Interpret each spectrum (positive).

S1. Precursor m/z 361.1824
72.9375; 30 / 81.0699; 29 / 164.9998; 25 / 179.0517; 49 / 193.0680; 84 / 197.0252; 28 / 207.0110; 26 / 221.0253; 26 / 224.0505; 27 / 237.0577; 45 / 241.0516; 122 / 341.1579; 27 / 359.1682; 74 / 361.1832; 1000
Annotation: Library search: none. No formula scored well. Fragments with one fitting formula: 81.0699 C6H9+. Retention time: 483 s.

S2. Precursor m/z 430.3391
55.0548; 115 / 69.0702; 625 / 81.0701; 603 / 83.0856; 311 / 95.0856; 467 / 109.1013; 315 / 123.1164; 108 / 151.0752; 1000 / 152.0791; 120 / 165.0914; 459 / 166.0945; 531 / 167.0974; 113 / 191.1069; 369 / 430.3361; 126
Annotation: Likely formula C28H44O3 ([M+H]+, ion C28H45O3+). What was isolated is the M+1 isotope of that ion. Retention time: 485 s.

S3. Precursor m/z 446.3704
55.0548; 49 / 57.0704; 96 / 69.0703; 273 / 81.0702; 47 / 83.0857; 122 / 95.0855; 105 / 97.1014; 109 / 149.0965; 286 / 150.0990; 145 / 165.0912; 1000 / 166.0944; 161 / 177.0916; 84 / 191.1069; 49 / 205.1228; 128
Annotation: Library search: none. No formula scored well. Fragments with one fitting formula: 149.0965 C10H13O+, 97.1014 C7H13+, 95.0855 C7H11+, 83.0857 C6H11+, 69.0703 C5H9+, 57.0704 C4H9+. Retention time: 487 s.

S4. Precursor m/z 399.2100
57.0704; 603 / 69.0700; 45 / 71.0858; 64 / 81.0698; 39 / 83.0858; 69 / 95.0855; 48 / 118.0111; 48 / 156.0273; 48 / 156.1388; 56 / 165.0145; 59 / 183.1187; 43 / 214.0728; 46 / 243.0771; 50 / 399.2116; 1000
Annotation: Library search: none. Formula candidates: C17H32N2NaO7+ 0.15. Fragments with one fitting formula: 156.1388 C9H18NO+, 95.0855 C7H11+, 83.0858 C6H11+, 81.0698 C6H9+, 71.0858 C5H11+, 69.0700 C5H9+, 57.0704 C4H9+. Retention time: 491 s.

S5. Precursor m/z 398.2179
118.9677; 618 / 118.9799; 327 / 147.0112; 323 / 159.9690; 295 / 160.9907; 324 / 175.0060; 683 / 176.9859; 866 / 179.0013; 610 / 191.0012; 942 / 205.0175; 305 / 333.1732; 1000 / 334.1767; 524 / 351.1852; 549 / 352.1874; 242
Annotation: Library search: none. No formula scored well. Retention time: 497 s.

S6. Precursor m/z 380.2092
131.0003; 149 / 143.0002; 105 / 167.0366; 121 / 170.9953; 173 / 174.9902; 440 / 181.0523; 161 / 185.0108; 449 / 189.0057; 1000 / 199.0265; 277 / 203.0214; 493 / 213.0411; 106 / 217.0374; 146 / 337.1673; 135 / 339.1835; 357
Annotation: Reads as metal adduct ion. Retention time: 505 s.

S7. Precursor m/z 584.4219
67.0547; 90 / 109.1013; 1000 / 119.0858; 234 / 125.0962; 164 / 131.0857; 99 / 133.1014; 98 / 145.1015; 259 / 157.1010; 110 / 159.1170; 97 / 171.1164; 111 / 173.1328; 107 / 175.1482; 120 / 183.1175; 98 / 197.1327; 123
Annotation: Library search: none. No formula scored well. Fragments with one fitting formula: 173.1328 C13H17+, 171.1164 C13H15+, 159.1170 C12H15+, 157.1010 C12H13+, 145.1015 C11H13+, 133.1014 C10H13+, 131.0857 C10H11+, 119.0858 C9H11+, 109.1013 C8H13+, 67.0547 C5H7+. Retention time: 506 s.

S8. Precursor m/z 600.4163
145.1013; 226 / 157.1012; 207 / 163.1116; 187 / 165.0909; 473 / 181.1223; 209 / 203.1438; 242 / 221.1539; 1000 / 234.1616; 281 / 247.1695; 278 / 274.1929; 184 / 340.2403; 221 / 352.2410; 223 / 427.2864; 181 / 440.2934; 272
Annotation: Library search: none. Formula candidates: C36H59NO4P+ 0.14. Fragments with one fitting formula: 157.1012 C12H13+, 145.1013 C11H13+. Retention time: 508 s.

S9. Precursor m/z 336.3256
67.0546; 433 "C5H7+" / 69.0702; 548 "C5H9+" / 81.0701; 819 "C6H9+" / 83.0858; 649 "C6H11+" / 95.0856; 1000 "C7H11+" / 97.1015; 570 "C7H13+" / 109.1010; 614 "C8H13+" / 111.1169; 275 "C8H15+" / 121.1013; 357 "C9H13+" / 123.1171; 275 "C9H15+" / 301.2881; 442 "C22H37+ loss of H2O + NH3" / 308.9012; 280 / 319.2994; 872 "C22H39O+ loss of NH3" / 336.3264; 799 "C22H42NO+ precursor"
Annotation: Tentatively the lipid FA 22:2 amide (C22H41NO, [M+H]+). Retention time: 516 s.

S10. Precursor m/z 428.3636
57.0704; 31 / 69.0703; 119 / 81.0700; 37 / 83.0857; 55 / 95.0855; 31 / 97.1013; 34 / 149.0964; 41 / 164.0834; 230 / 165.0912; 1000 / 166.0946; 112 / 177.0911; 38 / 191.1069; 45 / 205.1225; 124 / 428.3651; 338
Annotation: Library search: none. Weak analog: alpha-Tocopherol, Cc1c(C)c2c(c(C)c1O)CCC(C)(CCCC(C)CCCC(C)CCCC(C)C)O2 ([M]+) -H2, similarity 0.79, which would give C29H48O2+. No formula scored well. Fragments with one fitting formula: 83.0857 C6H11+, 69.0703 C5H9+. Retention time: 528 s.

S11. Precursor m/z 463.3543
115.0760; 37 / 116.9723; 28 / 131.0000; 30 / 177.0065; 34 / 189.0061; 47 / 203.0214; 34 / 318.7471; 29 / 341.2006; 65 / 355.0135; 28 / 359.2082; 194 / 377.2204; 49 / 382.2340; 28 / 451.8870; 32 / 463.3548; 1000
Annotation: Ion formula C30H48NaO2+; adduct and structure open. This ion alone may not settle the call. Retention time: 534 s.

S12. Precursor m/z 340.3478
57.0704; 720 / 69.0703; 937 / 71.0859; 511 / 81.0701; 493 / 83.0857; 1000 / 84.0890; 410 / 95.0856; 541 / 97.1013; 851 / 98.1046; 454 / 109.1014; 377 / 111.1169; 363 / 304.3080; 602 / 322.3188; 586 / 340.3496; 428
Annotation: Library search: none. No formula scored well. Fragments with one fitting formula: 111.1169 C8H15+, 109.1014 C8H13+, 97.1013 C7H13+, 95.0856 C7H11+, 83.0857 C6H11+, 81.0701 C6H9+, 71.0859 C5H11+, 69.0703 C5H9+, 57.0704 C4H9+. Retention time: 543 s.

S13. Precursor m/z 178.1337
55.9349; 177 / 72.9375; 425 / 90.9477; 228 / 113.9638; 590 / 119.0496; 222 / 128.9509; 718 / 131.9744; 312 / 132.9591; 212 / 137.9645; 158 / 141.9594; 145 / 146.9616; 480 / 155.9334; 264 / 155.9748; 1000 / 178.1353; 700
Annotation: Reads as inorganic or metal-containing ion. Retention time: 547 s.

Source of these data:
Sample origin: Homo sapiens
Mass spectrometer: Q Exactive
Preparation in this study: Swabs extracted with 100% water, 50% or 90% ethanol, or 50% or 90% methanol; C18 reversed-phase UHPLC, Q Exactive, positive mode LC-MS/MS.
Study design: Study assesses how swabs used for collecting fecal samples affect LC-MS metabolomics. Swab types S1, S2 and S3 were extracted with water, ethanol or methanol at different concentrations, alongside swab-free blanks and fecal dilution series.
Method: C18 RP-UHPLC Q Exactive positive
Material: feces
Title: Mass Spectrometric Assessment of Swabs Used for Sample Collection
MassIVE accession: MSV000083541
